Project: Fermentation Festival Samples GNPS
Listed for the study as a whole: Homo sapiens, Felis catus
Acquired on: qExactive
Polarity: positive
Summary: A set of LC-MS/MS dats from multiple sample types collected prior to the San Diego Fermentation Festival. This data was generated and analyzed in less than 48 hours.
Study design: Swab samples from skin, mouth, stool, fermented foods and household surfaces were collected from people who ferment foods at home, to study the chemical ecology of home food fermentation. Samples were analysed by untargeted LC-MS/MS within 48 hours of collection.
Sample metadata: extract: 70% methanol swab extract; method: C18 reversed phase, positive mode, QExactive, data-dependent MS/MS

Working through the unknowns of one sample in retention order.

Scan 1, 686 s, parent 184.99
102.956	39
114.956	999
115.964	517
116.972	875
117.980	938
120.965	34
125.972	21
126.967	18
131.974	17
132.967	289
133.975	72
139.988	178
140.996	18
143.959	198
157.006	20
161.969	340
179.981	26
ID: Reads as inorganic or metal-containing ion. Estimated probability 0.80.

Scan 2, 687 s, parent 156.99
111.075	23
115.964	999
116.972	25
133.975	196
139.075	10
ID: Reads as inorganic or metal-containing ion. This scan alone may not settle the call. Estimated probability 0.55.

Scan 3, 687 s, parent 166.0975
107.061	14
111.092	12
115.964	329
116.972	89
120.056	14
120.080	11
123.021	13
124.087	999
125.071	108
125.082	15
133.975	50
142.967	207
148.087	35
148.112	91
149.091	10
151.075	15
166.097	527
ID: Small ions: 125.071 C6H9N2O+, 124.087 C6H10N3+.

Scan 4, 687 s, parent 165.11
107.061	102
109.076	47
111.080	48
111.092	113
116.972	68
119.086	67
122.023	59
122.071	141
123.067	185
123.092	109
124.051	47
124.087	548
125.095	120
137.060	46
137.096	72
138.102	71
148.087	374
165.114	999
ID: Small ions: 111.092 C6H11N2+.

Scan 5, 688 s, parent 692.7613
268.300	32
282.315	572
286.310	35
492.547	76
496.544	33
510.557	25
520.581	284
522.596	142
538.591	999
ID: Reads as inorganic or metal-containing ion. Estimated probability 0.80.

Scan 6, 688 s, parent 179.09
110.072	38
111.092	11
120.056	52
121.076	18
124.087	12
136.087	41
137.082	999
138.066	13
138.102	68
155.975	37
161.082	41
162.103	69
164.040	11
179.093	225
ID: Small ions: 137.082 C6H9N4+.

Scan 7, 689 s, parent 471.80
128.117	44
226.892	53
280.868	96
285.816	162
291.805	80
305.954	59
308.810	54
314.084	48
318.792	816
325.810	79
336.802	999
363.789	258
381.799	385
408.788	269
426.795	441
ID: Reads as inorganic or metal-containing ion. Estimated probability 0.80.

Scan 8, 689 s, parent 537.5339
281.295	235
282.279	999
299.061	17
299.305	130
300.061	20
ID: Not annotated.

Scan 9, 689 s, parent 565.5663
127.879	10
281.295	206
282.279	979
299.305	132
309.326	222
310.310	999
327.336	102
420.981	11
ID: No confident match or formula.

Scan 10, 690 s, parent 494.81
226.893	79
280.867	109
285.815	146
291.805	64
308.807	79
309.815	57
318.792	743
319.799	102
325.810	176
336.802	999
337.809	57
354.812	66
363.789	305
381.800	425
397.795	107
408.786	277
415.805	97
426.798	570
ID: Reads as inorganic or metal-containing ion. Estimated probability 0.80.

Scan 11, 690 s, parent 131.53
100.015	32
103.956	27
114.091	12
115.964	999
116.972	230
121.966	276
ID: Reads as inorganic or metal-containing ion. Estimated probability 0.80.

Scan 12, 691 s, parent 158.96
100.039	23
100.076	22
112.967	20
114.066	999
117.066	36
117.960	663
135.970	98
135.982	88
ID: Reads as inorganic or metal-containing ion. Estimated probability 0.80.

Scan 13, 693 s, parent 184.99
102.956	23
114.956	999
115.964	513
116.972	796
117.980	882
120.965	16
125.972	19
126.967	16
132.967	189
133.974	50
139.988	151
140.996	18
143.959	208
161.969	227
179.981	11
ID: Reads as inorganic or metal-containing ion. Estimated probability 0.80.

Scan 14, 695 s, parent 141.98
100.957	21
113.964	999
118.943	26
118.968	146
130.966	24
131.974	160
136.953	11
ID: Reads as inorganic or metal-containing ion. Estimated probability 0.80.

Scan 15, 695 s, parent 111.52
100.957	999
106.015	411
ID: Reads as inorganic or metal-containing ion. This scan alone may not settle the call. Estimated probability 0.78.

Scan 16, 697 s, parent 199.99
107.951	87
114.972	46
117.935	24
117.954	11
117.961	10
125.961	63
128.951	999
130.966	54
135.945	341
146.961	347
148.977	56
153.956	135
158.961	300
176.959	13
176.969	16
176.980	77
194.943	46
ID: Reads as inorganic or metal-containing ion. Estimated probability 0.80.

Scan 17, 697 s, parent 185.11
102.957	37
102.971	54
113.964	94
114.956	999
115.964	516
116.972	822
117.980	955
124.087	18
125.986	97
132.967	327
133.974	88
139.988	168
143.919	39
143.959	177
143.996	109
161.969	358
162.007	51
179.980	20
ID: Reads as inorganic or metal-containing ion. Estimated probability 0.80.

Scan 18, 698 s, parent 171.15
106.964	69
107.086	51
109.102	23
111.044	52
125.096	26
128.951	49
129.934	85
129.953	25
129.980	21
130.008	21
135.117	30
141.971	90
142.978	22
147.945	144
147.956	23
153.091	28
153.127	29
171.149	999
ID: Small ions: 125.096 C8H13O+.

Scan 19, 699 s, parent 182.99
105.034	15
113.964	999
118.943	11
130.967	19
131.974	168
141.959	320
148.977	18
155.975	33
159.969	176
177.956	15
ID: Reads as inorganic or metal-containing ion. Estimated probability 0.80.

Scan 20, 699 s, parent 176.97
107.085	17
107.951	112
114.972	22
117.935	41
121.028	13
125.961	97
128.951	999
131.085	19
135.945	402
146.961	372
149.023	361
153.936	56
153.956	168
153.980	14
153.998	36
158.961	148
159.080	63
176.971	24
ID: Reads as inorganic or metal-containing ion. Estimated probability 0.80.

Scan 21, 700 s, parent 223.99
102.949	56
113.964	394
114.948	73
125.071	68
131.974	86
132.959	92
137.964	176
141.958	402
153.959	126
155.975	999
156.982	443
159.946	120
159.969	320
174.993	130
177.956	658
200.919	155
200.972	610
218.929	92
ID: Reads as inorganic or metal-containing ion. Estimated probability 0.80.

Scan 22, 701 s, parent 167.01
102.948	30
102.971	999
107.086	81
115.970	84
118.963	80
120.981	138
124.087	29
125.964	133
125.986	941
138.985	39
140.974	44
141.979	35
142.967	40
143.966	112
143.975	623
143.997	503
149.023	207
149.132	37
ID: Probably not a sample metabolite as such: calcium adduct ion, CaC3H8N2O2Na+. Estimated probability 0.69.

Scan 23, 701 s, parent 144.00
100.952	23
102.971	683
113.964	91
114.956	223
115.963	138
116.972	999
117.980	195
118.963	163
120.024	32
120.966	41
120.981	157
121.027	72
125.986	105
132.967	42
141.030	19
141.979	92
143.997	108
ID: Reads as inorganic or metal-containing ion. Estimated probability 0.80.

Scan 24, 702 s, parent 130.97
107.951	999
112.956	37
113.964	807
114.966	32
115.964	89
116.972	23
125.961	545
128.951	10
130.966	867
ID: Reads as inorganic or metal-containing ion. Estimated probability 0.80.

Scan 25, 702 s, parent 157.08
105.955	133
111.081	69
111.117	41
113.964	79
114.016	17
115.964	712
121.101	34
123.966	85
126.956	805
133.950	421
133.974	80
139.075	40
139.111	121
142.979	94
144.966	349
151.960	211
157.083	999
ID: Unknown.
